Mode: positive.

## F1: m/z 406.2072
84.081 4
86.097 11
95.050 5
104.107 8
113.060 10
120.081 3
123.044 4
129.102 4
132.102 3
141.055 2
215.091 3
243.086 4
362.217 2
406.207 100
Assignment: Mass differences fit CO2 to 362.217. Tentative formulas, best first: C18H32NO9+ (score 0.80, explains 88%). If C18H32NO9+: fragment formulas: 362.217 C17H32NO7+, 243.086 C11H15O6+, 215.091 C10H15O5+, 141.055 C7H9O3+, 123.044 C7H7O2+, 113.060 C6H9O2+, 95.050 C6H7O+. RT 3.5 min.

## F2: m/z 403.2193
84.081 14 C5H10N+
86.097 100 C5H12N+
129.102 23 C6H13N2O+
132.102 27 C6H14NO2+
157.097 16 C7H13N2O2+
173.128 18 C8H17N2O2+
187.144 14 C9H19N2O2+
189.123 14 C8H17N2O3+
197.129 10 C10H17N2O2+
201.123 25 C9H17N2O3+
203.139 12 C9H19N2O3+
215.139 10 C10H19N2O3+ (loss of C7H12N2O4)
247.129 25 C10H19N2O5+ (loss of C7H12N2O2)
272.124 23 C11H18N3O5+ (loss of C6H13NO2)
Assignment: C17H31N4O7+; most likely C17H30N4O7 as [M+H]+. No structure assigned. (p = 0.79). RT 3.1 min.

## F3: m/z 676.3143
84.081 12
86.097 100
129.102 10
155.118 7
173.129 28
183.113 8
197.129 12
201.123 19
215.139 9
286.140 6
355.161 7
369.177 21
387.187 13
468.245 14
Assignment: Fragments with one fitting formula: 173.129 C8H17N2O2+, 155.118 C8H15N2O+, 129.102 C6H13N2O+, 86.097 C5H12N+, 84.081 C5H10N+. Often a marker: 86.097 (leucine or isoleucine immonium); isomers are possible. RT 3.1 min.

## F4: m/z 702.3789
84.081 42 C5H10N+
86.097 100 C5H12N+
129.102 33 C6H13N2O+
131.082 19
143.118 18 C7H15N2O+
157.134 17 C8H17N2O+
159.077 23 C6H11N2O3+
186.087 49 C7H12N3O3+
201.123 18 C9H17N2O3+
214.119 27 C9H16N3O3+
257.124 32
326.145 18 C12H24NO9+
497.236 17 C21H33N6O8+
514.262 20 C21H36N7O8+ (loss of C8H16N2O3)
Assignment: Tentative composition C29H52N9O11+. This spectrum alone may not be enough to confirm it. (p = 0.51). RT 3.4 min.

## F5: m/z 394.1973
86.097 100 C5H12N+
88.040 4 C3H6NO2+
120.081 30 C8H10N+
136.076 13 C8H10NO+
166.086 28 C9H12NO2+
183.113 16 C9H15N2O2+
200.071 5 C12H10NO2+ (loss of C7H18N2O4)
201.123 21 C9H17N2O3+ (loss of C10H11NO3)
229.118 26 C10H17N2O4+ (loss of C9H11NO2)
235.108 7 C12H15N2O3+ (loss of C7H13NO3)
235.144 8 C13H19N2O2+ (loss of C6H9NO4)
246.076 5 C13H12NO4+ (loss of C6H16N2O2)
263.103 5 C13H15N2O4+ (loss of C6H13NO2)
281.113 19 C13H17N2O5+ (loss of C6H11NO)
Assignment: C19H28N3O6+; most likely C19H27N3O6 as [M+H]+. No structure assigned. (p = 0.99). RT 4.3 min.
Chance of each structure for C19H27N3O6 [M+H]+: Ile-Asp-Phe, CCC(C)C(N)C(=O)NC(CC(=O)O)C(=O)NC(Cc1ccccc1)C(=O)O, p=30%; Leu-Asp-Phe, CC(C)CC(N)C(=O)NC(CC(=O)O)C(=O)NC(Cc1ccccc1)C(=O)O, p=12%; something else, p=58%

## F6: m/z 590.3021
84.045 12 C4H6NO+
86.097 100 C5H12N+
102.055 19 C4H8NO2+
104.107 17 C5H14NO+
129.102 11 C6H13N2O+
173.129 13 C8H17N2O2+
183.113 12 C9H15N2O2+
187.144 14 C9H19N2O2+
201.123 36 C9H17N2O3+
213.087 12 C9H13N2O4+
215.139 46 C10H19N2O3+
229.118 31 C10H17N2O4+
231.098 20 C9H15N2O5+
243.134 56 C11H19N2O4+
Assignment: Tentative composition C25H44N5O11+. (p = 0.58). RT 3.2 min.

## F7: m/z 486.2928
84.081 13 C5H10N+
86.097 69 C5H12N+
104.107 28 C5H14NO+
116.071 78 C5H10NO2+
143.118 13 C7H15N2O+
173.093 12 C7H13N2O3+
173.129 100 C8H17N2O2+
187.108 63 C8H15N2O3+
201.123 99 C9H17N2O3+
217.118 12 C9H17N2O4+
229.155 14 C11H21N2O3+
255.170 13 C13H23N2O3+
300.192 63 C14H26N3O4+ (loss of C8H14N2O3)
371.229 22 C17H31N4O5+ (loss of C5H9NO2)
Assignment: Tentative composition C22H40N5O7+. This scan alone may not settle the call. (p = 0.70). RT 3.7 min.

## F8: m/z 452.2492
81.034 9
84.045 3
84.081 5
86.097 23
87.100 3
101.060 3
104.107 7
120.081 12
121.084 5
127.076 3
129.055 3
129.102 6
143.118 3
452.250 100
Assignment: Fragments with one fitting formula: 143.118 C7H15N2O+, 129.102 C6H13N2O+, 129.055 C6H9O3+, 127.076 C7H11O2+, 120.081 C8H10N+, 104.107 C5H14NO+, 101.060 C5H9O2+, 86.097 C5H12N+, 84.081 C5H10N+, 84.045 C4H6NO+, 81.034 C5H5O+. Often a marker: 120.081 (phenylalanine immonium), 104.107 (choline), 86.097 (leucine or isoleucine immonium); isomers are possible. RT 3.9 min.

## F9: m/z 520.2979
84.081 6 C5H10N+
86.097 24 C5H12N+
104.107 16 C5H14NO+
120.066 6 C4H10NO3+
128.107 10 C7H14NO+
129.102 7 C6H13N2O+
173.129 100 C8H17N2O2+
185.092 13 C8H13N2O3+
201.123 81 C9H17N2O3+
203.103 13 C8H15N2O4+
221.113 17 C8H17N2O5+
284.160 12 C13H22N3O4+
300.192 12 C14H26N3O4+
302.170 6
Assignment: [M+H]+ of C22H41N5O9; a weak lead is CCC(C)C(NC(=O)C(NC(=O)C(N)C(C)O)C(C)C)C(=O)NC(CO)C(=O)NC(C(=O)O)C(C)O or something close to it. (p = 0.50). RT 3.0 min.

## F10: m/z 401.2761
84.081 8 C5H10N+
86.097 100 C5H12N+
143.118 23 C7H15N2O+
157.134 24 C8H17N2O+
171.113 19 C8H15N2O2+
171.149 14 C9H19N2O+
185.129 21 C9H17N2O2+
185.165 22 C10H21N2O+
189.123 11 C8H17N2O3+
213.160 14 C11H21N2O2+ (loss of C8H16N2O3)
217.155 16 C10H21N2O3+ (loss of C9H16N2O2)
231.170 15 C11H23N2O3+ (loss of C8H14N2O2)
301.119 7
343.130 9
Assignment: C19H37N4O5+; most likely C19H36N4O5 as [M+H]+. No structure assigned. (p = 0.89). RT 4.0 min.

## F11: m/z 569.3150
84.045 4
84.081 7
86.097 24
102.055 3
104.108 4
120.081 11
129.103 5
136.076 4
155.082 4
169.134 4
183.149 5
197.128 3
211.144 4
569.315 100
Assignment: Fragments with one fitting formula: 169.134 C9H17N2O+, 155.082 C7H11N2O2+, 136.076 C8H10NO+, 129.103 C6H13N2O+, 120.081 C8H10N+, 104.108 C5H14NO+, 102.055 C4H8NO2+, 86.097 C5H12N+, 84.081 C5H10N+, 84.045 C4H6NO+. Often a marker: 136.076 (tyrosine immonium), 120.081 (phenylalanine immonium), 104.108 (choline); isomers are possible. Tentative formulas, best first: C31H45N4O4S+ (score 0.15, explains 100%). RT 4.4 min.

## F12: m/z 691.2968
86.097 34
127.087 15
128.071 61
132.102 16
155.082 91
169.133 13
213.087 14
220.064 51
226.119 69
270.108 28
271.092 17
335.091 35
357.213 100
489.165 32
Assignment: Fragments with one fitting formula: 169.133 C9H17N2O+, 155.082 C7H11N2O2+, 132.102 C6H14NO2+, 128.071 C6H10NO2+, 127.087 C6H11N2O+, 86.097 C5H12N+. Often a marker: 86.097 (leucine or isoleucine immonium); isomers are possible. RT 4.1 min.

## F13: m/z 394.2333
84.045 16 C4H6NO+
86.097 100 C5H12N+
102.055 11 C4H8NO2+
120.081 82 C8H10N+
138.091 9 C8H12NO+
156.102 9 C8H14NO2+
166.086 63 C9H12NO2+
182.081 11 C9H12NO3+
183.113 57 C9H15N2O2+
185.165 92 C10H21N2O+
201.123 61 C9H17N2O3+ (loss of C11H15NO2)
211.108 11 C10H15N2O3+ (loss of C10H17NO2)
213.160 29 C11H21N2O2+ (loss of C9H11NO3)
229.118 10 C10H17N2O4+ (loss of C10H15NO)
Assignment: [M+H]+ of C20H31N3O5; a weak lead is Val-Leu-Tyr, CC(C)CC(NC(=O)C(N)C(C)C)C(=O)NC(Cc1ccc(O)cc1)C(=O)O or something close to it. Likely class: Polypeptides. (p = 0.51). RT 3.7 min.

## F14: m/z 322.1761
84.081 4 C5H10N+
86.097 32 C5H12N+
94.066 5 C6H8N+
120.081 87 C8H10N+
129.102 20 C6H13N2O+ (loss of C10H11NO3)
136.062 6
157.097 36 C7H13N2O2+ (loss of C9H11NO2)
166.086 100 C9H12NO2+ (loss of C7H12N2O2)
177.102 33 C10H13N2O+ (loss of C6H11NO3)
192.065 13 C10H10NO3+ (loss of C6H14N2O)
209.092 12 C10H13N2O3+ (loss of C6H11NO)
223.108 71 C11H15N2O3+ (loss of C5H9NO)
277.154 4 C15H21N2O3+ (loss of CH3NO)
322.174 6 C16H24N3O4+ precursor
Assignment: [M+H]+ of C16H23N3O4; probably Val-Gly-Phe, CC(C)C(N)C(=O)NCC(=O)NC(Cc1ccccc1)C(=O)O or a near isomer. (p = 0.74). RT 3.7 min.
Chance of each structure for C16H23N3O4 [M+H]+: Val-Gly-Phe, CC(C)C(N)C(=O)NCC(=O)NC(Cc1ccccc1)C(=O)O, p=74%; something else, p=26%

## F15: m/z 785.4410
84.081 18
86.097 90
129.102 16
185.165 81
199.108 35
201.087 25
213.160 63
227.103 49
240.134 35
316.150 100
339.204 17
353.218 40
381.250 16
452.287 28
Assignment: Fragments with one fitting formula: 129.102 C6H13N2O+, 86.097 C5H12N+, 84.081 C5H10N+. Often a marker: 86.097 (leucine or isoleucine immonium), 84.081 (lysine or pipecolate immonium); isomers are possible. RT 3.9 min.

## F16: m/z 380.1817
84.081 4
86.097 16 C5H12N+
88.040 4
120.081 60 C8H10N+
127.087 12 C6H11N2O+
142.086 13 C7H12NO2+
166.086 18 C9H12NO2+
169.097 10 C8H13N2O2+
187.108 100 C8H15N2O3+ (loss of C10H11NO3)
215.103 17 C9H15N2O4+ (loss of C9H11NO2)
217.097 7 C12H13N2O2+ (loss of C6H13NO4)
233.113 4 C9H17N2O5+ (loss of C9H9NO)
235.108 10 C12H15N2O3+ (loss of C6H11NO3)
263.102 8 C13H15N2O4+ (loss of C5H11NO2)
Assignment: [M+H]+ of C18H25N3O6; probably Asp-Val-Phe, CC(C)C(NC(=O)C(N)CC(=O)O)C(=O)NC(Cc1ccccc1)C(=O)O or a near isomer. (p = 0.71). RT 3.9 min.
Chance of each structure for C18H25N3O6 [M+H]+: Asp-Val-Phe, CC(C)C(NC(=O)C(N)CC(=O)O)C(=O)NC(Cc1ccccc1)C(=O)O, p=71%; something else, p=29%

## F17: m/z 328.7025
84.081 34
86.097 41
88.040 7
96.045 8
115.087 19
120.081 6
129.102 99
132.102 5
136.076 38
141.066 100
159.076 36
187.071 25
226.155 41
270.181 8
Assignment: Fragments with one fitting formula: 120.081 C8H10N+, 115.087 C5H11N2O+, 96.045 C5H6NO+, 88.040 C3H6NO2+, 86.097 C5H12N+, 84.081 C5H10N+. Often a marker: 86.097 (leucine or isoleucine immonium), 84.081 (lysine or pipecolate immonium); isomers are possible. RT 3.8 min.

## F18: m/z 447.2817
86.097 100 C5H12N+
116.071 8 C5H10NO2+
120.081 15 C8H10N+
130.086 14 C6H12NO2+
132.102 12 C6H14NO2+
173.128 36 C8H17N2O2+
175.108 9 C7H15N2O3+
185.092 22 C8H13N2O3+
187.108 13 C8H15N2O3+
201.123 26 C9H17N2O3+
203.103 9 C8H15N2O4+
245.186 22 C12H25N2O3+
247.129 10 C10H19N2O5+
298.176 13 C14H24N3O4+ (loss of C6H15NO3)
Assignment: C20H39N4O7+; most likely C20H38N4O7 as [M+H]+. No structure assigned. This scan alone may not settle the call. (p = 0.84). RT 4.3 min.

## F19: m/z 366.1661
84.045 14 C4H6NO+
84.081 8 C5H10N+
86.097 34 C5H12N+
102.055 32 C4H8NO2+
110.060 5 C6H8NO+
120.081 100 C8H10N+
129.102 7 C6H13N2O+
155.081 33 C7H11N2O2+
166.086 50 C9H12NO2+
173.092 54 C7H13N2O3+ (loss of C10H11NO3)
183.076 6 C8H11N2O3+ (loss of C9H13NO3)
201.087 26 C8H13N2O4+ (loss of C9H11NO2)
219.150 8 C13H19N2O+ (loss of C4H5NO5)
233.165 21 C14H21N2O+ (loss of C3H3NO5)
Assignment: [M+H]+ of C17H23N3O6; a weak lead is Glu-Ala-Phe, CC(NC(=O)C(N)CCC(=O)O)C(=O)NC(Cc1ccccc1)C(=O)O or something close to it. (p = 0.53). RT 3.0 min.
Chance of each structure for C17H23N3O6 [M+H]+: Glu-Ala-Phe, CC(NC(=O)C(N)CCC(=O)O)C(=O)NC(Cc1ccccc1)C(=O)O, p=19%; Ala-Glu-Phe, CC(N)C(=O)NC(CCC(=O)O)C(=O)NC(Cc1ccccc1)C(=O)O, p=9%; something else, p=72%

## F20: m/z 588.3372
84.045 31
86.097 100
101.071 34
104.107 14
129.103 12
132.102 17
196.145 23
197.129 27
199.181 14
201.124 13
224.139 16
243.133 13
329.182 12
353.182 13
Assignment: Fragments with one fitting formula: 132.102 C6H14NO2+, 129.103 C6H13N2O+, 104.107 C5H14NO+, 101.071 C4H9N2O+, 86.097 C5H12N+, 84.045 C4H6NO+. Often a marker: 86.097 (leucine or isoleucine immonium), 84.045 (glutamate or glutamine fragment); isomers are possible. RT 3.7 min.

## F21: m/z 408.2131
84.045 4 C4H6NO+
84.081 5 C5H10N+
86.097 83 C5H12N+
102.055 2
104.107 3
116.071 2
120.081 100 C8H10N+
129.102 5 C6H13N2O+
130.050 5 C5H8NO3+
148.060 10 C5H10NO4+
233.165 75 C14H21N2O+ (loss of C6H9NO5)
261.163 14
295.129 6 C14H19N2O5+ (loss of C6H11NO)
408.219 2
Assignment: C20H30N3O6+; most likely C20H29N3O6 as [M+H]+. No structure assigned. (p = 1.00). RT 3.3 min.
Chance of each structure for C20H29N3O6 [M+H]+: Leu-Phe-Glu, CC(C)CC(N)C(=O)NC(Cc1ccccc1)C(=O)NC(CCC(=O)O)C(=O)O, p=28%; Ile-Phe-Glu, CCC(C)C(N)C(=O)NC(Cc1ccccc1)C(=O)NC(CCC(=O)O)C(=O)O, p=17%; something else, p=55%

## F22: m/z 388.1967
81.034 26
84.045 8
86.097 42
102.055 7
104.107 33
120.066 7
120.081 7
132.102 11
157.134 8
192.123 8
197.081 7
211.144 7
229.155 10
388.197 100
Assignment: Tentative formulas, best first: C18H30NO8+ (score 0.61, explains 75%). If C18H30NO8+: peaks explained: 197.081 C10H13O4+, 192.123 C8H18NO4+, 81.034 C5H5O+. RT 4.5 min.

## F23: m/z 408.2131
84.045 24 C4H6NO+
86.097 94 C5H12N+
102.055 15 C4H8NO2+
120.081 100 C8H10N+
129.066 28 C5H9N2O2+
132.102 13 C6H14NO2+
166.086 80 C9H12NO2+
170.117 12 C9H16NO2+
197.128 57 C10H17N2O2+
215.139 99 C10H19N2O3+ (loss of C10H11NO3)
225.123 12 C11H17N2O3+ (loss of C9H13NO3)
231.113 11 C13H15N2O2+ (loss of C7H15NO4)
243.134 14 C11H19N2O4+ (loss of C9H11NO2)
249.124 10 C13H17N2O3+ (loss of C7H13NO3)
Assignment: [M+H]+ of C20H29N3O6; a weak lead is Glu-Ile-Phe, CCC(C)C(NC(=O)C(N)CCC(=O)O)C(=O)NC(Cc1ccccc1)C(=O)O or something close to it. (p = 0.53). RT 4.3 min.
Chance of each structure for C20H29N3O6 [M+H]+: Glu-Leu-Phe, CC(C)CC(NC(=O)C(N)CCC(=O)O)C(=O)NC(Cc1ccccc1)C(=O)O, p=30%; Glu-Ile-Phe, CCC(C)C(NC(=O)C(N)CCC(=O)O)C(=O)NC(Cc1ccccc1)C(=O)O, p=28%; something else, p=42%

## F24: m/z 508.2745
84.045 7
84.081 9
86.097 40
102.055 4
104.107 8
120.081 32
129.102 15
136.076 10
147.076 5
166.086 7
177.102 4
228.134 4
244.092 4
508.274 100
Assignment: Fragments with one fitting formula: 147.076 C5H11N2O3+, 136.076 C8H10NO+, 129.102 C6H13N2O+, 120.081 C8H10N+, 104.107 C5H14NO+, 102.055 C4H8NO2+, 86.097 C5H12N+, 84.081 C5H10N+, 84.045 C4H6NO+. Often a marker: 136.076 (tyrosine immonium), 120.081 (phenylalanine immonium), 104.107 (choline); isomers are possible. RT 3.9 min.

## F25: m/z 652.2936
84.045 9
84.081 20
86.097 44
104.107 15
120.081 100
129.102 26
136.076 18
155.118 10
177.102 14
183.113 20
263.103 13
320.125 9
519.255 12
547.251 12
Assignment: Fragments with one fitting formula: 155.118 C8H15N2O+, 136.076 C8H10NO+, 129.102 C6H13N2O+, 120.081 C8H10N+, 104.107 C5H14NO+, 86.097 C5H12N+. Often a marker: 136.076 (tyrosine immonium), 120.081 (phenylalanine immonium), 104.107 (choline); isomers are possible. RT 3.6 min.

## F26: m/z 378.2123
86.097 6
95.050 4 C6H7O+
103.039 6 C4H7O3+
113.060 6 C6H9O2+
116.071 34
120.081 20
136.076 5
169.134 9
217.097 4
231.097 13
233.132 10
235.108 4
279.134 16
378.212 100 C17H32NO8+ precursor
Assignment: Tentative composition C17H32NO8+. This spectrum alone may not be enough to confirm it. (p = 0.67). RT 3.0 min.

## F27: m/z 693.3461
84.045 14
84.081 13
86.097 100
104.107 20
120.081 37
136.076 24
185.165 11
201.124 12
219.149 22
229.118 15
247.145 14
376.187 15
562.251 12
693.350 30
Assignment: Fragments with one fitting formula: 136.076 C8H10NO+, 120.081 C8H10N+, 104.107 C5H14NO+, 86.097 C5H12N+, 84.081 C5H10N+, 84.045 C4H6NO+. Often a marker: 136.076 (tyrosine immonium), 120.081 (phenylalanine immonium), 104.107 (choline); isomers are possible. RT 4.5 min.

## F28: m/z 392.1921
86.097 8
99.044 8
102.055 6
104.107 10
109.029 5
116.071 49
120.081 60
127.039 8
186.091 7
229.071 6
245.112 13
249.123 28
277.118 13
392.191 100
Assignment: Fragments with one fitting formula: 127.039 C6H7O3+, 120.081 C8H10N+, 116.071 C5H10NO2+, 109.029 C6H5O2+, 104.107 C5H14NO+, 102.055 C4H8NO2+, 99.044 C5H7O2+, 86.097 C5H12N+. Often a marker: 120.081 (phenylalanine immonium), 104.107 (choline); isomers are possible. RT 3.2 min.

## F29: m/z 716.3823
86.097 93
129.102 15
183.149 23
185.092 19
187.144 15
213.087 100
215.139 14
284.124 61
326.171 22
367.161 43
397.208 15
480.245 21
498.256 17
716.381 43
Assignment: Fragments with one fitting formula: 129.102 C6H13N2O+, 86.097 C5H12N+. Often a marker: 86.097 (leucine or isoleucine immonium); isomers are possible. Tentative formulas, best first: C31H54N7O12+ (score 0.09, explains 100%). RT 3.7 min.

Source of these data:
Source given for the study: environmental samples
Mass spectrometer: Q Exactive
Method: positive mode
Setting: sea foam
Material: seawater dissolved organic matter
Extract: PPL solid-phase extraction
Project: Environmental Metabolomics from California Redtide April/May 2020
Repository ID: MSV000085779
